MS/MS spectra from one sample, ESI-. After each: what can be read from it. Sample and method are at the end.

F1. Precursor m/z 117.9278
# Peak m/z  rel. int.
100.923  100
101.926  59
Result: Likely inorganic or metal-containing ion. Estimated probability 0.80. RT 9.3 min. CE 30.

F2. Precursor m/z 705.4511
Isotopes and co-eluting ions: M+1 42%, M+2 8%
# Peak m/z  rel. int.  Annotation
277.218  100  C18H29O2-
445.233  5
705.453  8  C40H66O8P- (precursor)
Result: Likely formula C40H67O8P ([M-H]-, ion C40H66O8P-). Estimated probability 0.99. RT 10.5 min. CE 30.
Ranked candidates for C40H67O8P [M-H]-: 0.30 CCC=CCC=CCC=CCCCCCCCC(=O)OCC(COP(=O)(O)OC)OC(=O)CCCCCCCC=CCC=CCC=CCC | 0.04 CCC=CCC=CCC=CCC=CCCCCCCC(=O)OC(COC(=O)CCCCCCCC=CCC=CCCC)COP(=O)(O)OC | 0.66 something else

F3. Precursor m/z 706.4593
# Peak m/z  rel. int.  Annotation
197.155  10  C12H21O2-
277.217  100  C18H29O2-
278.219  49
587.583  12
Result: Best ion formula, uncertain: C36H70NO8P2-. Estimated probability 0.83. RT 10.8 min. CE 30.

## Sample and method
Species: Ipomoea batatas
Acquired on: Shimadzu LCMS-9030
Preparation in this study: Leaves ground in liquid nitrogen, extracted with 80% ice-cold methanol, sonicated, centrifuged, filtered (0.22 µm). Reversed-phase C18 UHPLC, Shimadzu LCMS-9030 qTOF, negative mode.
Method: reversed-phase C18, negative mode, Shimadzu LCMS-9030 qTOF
Strain: Atacama
Extract: 80% methanol
Material: leaves
Data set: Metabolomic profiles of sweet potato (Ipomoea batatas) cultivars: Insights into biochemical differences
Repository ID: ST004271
